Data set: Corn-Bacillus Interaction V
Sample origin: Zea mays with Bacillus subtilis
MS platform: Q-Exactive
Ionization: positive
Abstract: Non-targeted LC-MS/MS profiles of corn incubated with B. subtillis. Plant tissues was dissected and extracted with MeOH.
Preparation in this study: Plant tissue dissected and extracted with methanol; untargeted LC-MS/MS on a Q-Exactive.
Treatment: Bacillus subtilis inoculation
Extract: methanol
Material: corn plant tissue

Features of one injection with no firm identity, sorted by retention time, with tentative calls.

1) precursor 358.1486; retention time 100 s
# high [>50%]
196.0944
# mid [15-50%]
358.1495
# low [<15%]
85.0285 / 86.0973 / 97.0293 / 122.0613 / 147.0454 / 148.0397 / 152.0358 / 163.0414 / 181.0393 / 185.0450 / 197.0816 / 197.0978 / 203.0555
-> Neutral losses: C6H10O5 to 196.0944. By mass alone: 85.0285 C4H5O2+. No formula scored well. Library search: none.

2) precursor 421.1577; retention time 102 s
# high [>50%]
421.1578 [C18H26N2NaO8+ precursor]
# mid [15-50%]
206.0426 [C8H9NNaO4+] / 221.0661 [C8H13O7+] / 224.0553 [C10H10NO5+] / 234.0736 [C10H13NNaO4+] / 240.0179 / 280.0129 / 298.0228
# low [<15%]
179.0555 [C6H11O6+] / 208.0583 [C8H11NNaO4+] / 222.0074 / 222.0737 [C9H13NNaO4+] / 224.0231 / 258.0283 / 322.0232 / 340.0345 / 341.1114 / 403.1467 [C18H24N2NaO7+ (H2O lost)]
-> Best ion formula, uncertain: C18H26N2NaO8+. This ion alone may not settle the call.

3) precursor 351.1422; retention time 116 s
# high [>50%]
155.1066 [C9H15O2+] / 173.1173 [C9H17O3+] / 351.1422 [C16H24NaO7+ precursor]
# mid [15-50%]
85.0649 [C5H9O+] / 109.1011 [C8H13+] / 129.0909 [C7H13O2+] / 159.1017 [C8H15O3+]
# low [<15%]
81.0707 [C6H9+] / 83.0860 [C6H11+] / 85.0289 [C4H5O2+] / 113.0608 [C6H9O2+] / 127.0399 [C6H7O3+] / 134.9833 / 141.0200 / 177.1141 / 230.1421 / 239.1283 [C13H19O4+] / 293.0838
-> Best ion formula, uncertain: C16H24NaO7+.

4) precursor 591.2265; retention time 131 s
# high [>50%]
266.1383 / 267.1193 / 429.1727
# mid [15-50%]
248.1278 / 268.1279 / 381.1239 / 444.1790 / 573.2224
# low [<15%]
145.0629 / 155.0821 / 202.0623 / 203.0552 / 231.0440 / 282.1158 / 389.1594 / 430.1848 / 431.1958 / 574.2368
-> Neutral losses: C6H10O5 to 429.1727, C12H20O10 to 267.1193. No formula scored well. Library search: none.

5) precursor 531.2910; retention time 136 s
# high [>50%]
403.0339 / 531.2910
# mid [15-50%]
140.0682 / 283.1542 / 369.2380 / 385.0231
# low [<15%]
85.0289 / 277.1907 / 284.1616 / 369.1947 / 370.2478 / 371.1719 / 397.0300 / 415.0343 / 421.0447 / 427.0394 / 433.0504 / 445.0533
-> Neutral losses: C6H10O5 to 369.2380. By mass alone: 85.0289 C4H5O2+. No formula scored well. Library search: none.

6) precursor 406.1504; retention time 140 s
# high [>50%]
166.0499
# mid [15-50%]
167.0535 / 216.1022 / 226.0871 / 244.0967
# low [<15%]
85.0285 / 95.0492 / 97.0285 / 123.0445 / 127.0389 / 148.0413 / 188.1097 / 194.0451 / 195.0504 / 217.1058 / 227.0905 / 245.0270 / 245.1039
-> Neutral losses: C6H10O5 to 244.0967, C6H12O6 to 226.0871. By mass alone: 85.0285 C4H5O2+. No formula scored well. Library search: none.

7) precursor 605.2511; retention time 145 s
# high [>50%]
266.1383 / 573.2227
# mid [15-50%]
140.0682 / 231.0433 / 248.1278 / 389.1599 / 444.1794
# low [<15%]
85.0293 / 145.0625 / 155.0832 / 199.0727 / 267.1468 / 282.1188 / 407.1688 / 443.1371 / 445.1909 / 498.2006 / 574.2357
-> Neutral losses: CH4O to 573.2227. By mass alone: 85.0293 C4H5O2+. No formula scored well. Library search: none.

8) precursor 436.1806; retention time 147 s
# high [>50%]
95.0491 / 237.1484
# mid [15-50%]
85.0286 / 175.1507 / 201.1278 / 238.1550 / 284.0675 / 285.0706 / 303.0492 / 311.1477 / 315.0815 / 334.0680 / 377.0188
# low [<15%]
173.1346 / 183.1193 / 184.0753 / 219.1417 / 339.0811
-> By mass alone: 85.0286 C4H5O2+. No formula scored well. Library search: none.

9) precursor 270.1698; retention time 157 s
# high [>50%]
252.1593 [C14H22NO3+ (H2O lost)] / 270.1694 [C14H24NO4+ precursor]
# mid [15-50%]
253.1629
# low [<15%]
81.0699 [C6H9+] / 95.0861 / 107.0865 / 109.0654 / 109.1023 / 110.0609 [C6H8NO+] / 121.0657 / 121.1028 / 125.0609 / 138.0929 / 145.1024 / 163.1120 [C11H15O+] / 173.0982 / 234.1517 / 252.1345
-> C14H24NO4+; most likely C14H23NO4 as [M+H]+. No structure assigned.

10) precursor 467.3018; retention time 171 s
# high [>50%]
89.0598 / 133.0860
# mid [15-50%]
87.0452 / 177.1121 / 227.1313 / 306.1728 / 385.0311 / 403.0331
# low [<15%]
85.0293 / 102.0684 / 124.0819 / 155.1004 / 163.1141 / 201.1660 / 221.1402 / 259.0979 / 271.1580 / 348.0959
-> By mass alone: 89.0598 C4H9O2+, 85.0293 C4H5O2+. Possible markers: 89.0598 (polyethylene glycol unit). No formula scored well. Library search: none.

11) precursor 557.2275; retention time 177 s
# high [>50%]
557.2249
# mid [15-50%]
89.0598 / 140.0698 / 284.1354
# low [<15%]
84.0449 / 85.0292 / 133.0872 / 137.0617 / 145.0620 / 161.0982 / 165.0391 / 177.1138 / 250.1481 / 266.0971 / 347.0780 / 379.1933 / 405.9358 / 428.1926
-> By mass alone: 89.0598 C4H9O2+, 85.0292 C4H5O2+, 84.0449 C4H6NO+. Possible markers: 89.0598 (polyethylene glycol unit), 84.0449 (glutamate or glutamine fragment). No formula scored well. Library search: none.

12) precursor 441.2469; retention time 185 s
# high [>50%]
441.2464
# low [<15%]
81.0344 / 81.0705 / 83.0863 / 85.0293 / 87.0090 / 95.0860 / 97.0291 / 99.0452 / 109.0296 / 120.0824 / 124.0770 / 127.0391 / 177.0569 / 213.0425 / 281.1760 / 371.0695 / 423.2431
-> By mass alone: 97.0291 C5H5O2+, 95.0860 C7H11+, 85.0293 C4H5O2+, 83.0863 C6H11+, 81.0705 C6H9+, 81.0344 C5H5O+. No formula scored well. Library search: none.

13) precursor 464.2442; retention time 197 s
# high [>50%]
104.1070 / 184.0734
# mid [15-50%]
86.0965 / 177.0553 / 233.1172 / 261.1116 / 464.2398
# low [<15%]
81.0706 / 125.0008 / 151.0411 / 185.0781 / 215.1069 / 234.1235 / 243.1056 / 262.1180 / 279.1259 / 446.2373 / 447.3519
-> By mass alone: 104.1070 C5H14NO+, 86.0965 C5H12N+. Possible markers: 104.1070 (choline). Formula candidates: C23H39NNaO5S+ 0.20. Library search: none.

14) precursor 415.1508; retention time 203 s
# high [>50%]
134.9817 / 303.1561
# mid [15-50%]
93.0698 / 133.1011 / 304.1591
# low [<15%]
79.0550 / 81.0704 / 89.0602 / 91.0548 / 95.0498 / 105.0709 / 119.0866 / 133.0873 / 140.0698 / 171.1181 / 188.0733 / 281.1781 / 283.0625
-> By mass alone: 133.1011 C10H13+, 105.0709 C8H9+, 93.0698 C7H9+, 91.0548 C7H7+, 79.0550 C6H7+. No formula scored well. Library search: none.

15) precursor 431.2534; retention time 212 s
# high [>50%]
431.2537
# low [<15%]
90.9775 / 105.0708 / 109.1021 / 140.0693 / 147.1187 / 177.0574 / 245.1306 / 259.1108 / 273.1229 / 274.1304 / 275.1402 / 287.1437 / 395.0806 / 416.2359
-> By mass alone: 109.1021 C8H13+, 105.0708 C8H9+. No formula scored well. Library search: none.

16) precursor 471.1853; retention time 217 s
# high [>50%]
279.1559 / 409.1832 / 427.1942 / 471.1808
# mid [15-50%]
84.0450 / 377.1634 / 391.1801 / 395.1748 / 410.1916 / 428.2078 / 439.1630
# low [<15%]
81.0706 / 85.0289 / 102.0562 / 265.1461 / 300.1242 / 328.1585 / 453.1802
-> Neutral losses: CO2 to 427.1942. By mass alone: 85.0289 C4H5O2+, 84.0450 C4H6NO+, 81.0706 C6H9+. Possible markers: 84.0450 (glutamate or glutamine fragment). No formula scored well. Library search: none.

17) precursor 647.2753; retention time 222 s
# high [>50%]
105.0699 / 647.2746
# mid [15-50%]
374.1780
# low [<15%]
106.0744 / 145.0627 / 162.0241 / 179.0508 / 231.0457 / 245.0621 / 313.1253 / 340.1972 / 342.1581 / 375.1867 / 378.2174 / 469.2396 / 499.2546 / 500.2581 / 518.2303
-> Neutral losses: C5H7NO3 to 518.2303. By mass alone: 105.0699 C8H9+. No formula scored well. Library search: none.

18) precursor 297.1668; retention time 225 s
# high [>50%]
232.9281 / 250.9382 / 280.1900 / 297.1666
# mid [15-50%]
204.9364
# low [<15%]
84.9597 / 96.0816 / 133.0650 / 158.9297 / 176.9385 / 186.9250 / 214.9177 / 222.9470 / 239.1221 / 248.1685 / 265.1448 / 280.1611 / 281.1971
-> Reads as inorganic or metal-containing ion.

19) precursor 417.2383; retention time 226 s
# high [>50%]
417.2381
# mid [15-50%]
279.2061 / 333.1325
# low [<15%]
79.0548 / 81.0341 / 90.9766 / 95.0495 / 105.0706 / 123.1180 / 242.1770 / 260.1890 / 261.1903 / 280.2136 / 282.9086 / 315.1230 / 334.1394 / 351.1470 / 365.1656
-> By mass alone: 123.1180 C9H15+, 105.0706 C8H9+, 95.0495 C6H7O+, 81.0341 C5H5O+, 79.0548 C6H7+. No formula scored well. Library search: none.

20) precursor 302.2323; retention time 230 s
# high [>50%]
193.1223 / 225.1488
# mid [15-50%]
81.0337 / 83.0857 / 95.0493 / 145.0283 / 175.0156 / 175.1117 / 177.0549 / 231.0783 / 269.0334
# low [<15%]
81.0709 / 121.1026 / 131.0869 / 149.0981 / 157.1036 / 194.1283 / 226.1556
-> Best ion formula, uncertain: C16H32NO4+. This spectrum alone may not be enough to confirm it. Much of the strong signal is not assigned to this ion.

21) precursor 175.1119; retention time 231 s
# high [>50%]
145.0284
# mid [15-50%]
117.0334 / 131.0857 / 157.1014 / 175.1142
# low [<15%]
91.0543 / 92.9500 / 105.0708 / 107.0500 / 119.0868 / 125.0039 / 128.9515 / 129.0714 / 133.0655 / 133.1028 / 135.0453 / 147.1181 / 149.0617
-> The ion is C12H15O+. May be an in-source fragment.

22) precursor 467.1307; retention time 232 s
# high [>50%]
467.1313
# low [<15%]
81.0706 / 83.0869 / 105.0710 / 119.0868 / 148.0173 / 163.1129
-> The ion is C23H24NaO9+. This ion alone may not settle the call.

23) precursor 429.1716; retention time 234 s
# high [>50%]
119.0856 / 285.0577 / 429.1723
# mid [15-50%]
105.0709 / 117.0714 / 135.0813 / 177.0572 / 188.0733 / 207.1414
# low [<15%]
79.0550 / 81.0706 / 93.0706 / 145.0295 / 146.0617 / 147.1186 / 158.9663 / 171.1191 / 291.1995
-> By mass alone: 135.0813 C9H11O+, 119.0856 C9H11+, 105.0709 C8H9+, 93.0706 C7H9+, 81.0706 C6H9+, 79.0550 C6H7+. No formula scored well. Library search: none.

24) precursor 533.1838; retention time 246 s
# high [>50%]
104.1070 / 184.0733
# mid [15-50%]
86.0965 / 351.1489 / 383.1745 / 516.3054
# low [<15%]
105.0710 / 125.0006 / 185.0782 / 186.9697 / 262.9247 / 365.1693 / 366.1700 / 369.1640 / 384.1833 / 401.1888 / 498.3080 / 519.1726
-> By mass alone: 104.1070 C5H14NO+, 86.0965 C5H12N+. Possible markers: 104.1070 (choline). No formula scored well. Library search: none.

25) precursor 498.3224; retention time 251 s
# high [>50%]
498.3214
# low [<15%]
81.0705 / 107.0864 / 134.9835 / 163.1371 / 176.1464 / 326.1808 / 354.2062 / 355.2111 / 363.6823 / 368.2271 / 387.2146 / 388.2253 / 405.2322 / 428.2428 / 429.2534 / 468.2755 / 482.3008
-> By mass alone: 107.0864 C8H11+, 81.0705 C6H9+. No formula scored well. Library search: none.
